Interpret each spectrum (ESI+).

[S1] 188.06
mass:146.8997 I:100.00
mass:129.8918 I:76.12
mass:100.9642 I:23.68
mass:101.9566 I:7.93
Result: Reads as inorganic or metal-containing ion. A better scan would help confirm this. Estimated probability 0.78. Retention 10.3 min.

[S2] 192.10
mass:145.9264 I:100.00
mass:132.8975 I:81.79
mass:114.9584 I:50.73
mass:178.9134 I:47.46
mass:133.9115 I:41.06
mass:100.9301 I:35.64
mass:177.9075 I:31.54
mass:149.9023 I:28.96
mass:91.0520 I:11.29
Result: Reads as inorganic or metal-containing ion. A better scan would help confirm this. Estimated probability 0.78. Retention 10.3 min.

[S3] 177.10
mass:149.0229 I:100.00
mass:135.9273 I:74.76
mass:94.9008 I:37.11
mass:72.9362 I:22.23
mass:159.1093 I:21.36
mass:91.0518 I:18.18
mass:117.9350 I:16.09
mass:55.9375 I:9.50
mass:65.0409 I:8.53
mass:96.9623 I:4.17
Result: Reads as inorganic or metal-containing ion. A better scan would help confirm this. Estimated probability 0.78. Retention 10.3 min.

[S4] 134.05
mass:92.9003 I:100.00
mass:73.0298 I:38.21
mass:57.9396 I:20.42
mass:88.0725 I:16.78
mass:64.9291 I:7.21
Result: Reads as inorganic or metal-containing ion. A better scan would help confirm this. Estimated probability 0.78. Retention 10.3 min.

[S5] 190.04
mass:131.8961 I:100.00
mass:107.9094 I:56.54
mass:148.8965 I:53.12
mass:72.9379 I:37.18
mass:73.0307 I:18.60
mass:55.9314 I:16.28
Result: Reads as inorganic or metal-containing ion. Estimated probability 0.80. Retention 10.3 min.

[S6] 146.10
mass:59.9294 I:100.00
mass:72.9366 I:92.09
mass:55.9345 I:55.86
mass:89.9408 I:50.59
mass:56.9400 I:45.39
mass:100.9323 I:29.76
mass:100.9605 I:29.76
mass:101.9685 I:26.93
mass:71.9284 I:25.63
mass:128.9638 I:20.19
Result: Reads as inorganic or metal-containing ion. Estimated probability 0.80. Retention 10.3 min.

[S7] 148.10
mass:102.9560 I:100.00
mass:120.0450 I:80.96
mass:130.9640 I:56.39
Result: Reads as inorganic or metal-containing ion. A better scan would help confirm this. Estimated probability 0.78. Retention 10.3 min.

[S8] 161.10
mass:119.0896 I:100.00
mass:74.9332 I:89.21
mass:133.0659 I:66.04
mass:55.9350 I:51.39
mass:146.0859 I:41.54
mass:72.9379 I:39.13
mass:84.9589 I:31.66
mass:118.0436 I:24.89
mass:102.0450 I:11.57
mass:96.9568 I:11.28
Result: Reads as inorganic or metal-containing ion. A better scan would help confirm this. Estimated probability 0.78. Retention 10.3 min.

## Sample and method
Organism or sample type: Mus musculus
Mass spectrometer: ABI Sciex 5600 TripleTOF
Preparation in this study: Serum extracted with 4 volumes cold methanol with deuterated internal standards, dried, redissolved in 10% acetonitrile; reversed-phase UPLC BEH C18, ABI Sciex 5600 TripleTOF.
Treatment: none (chow diet)
Genotype: wild type
Material: serum
Run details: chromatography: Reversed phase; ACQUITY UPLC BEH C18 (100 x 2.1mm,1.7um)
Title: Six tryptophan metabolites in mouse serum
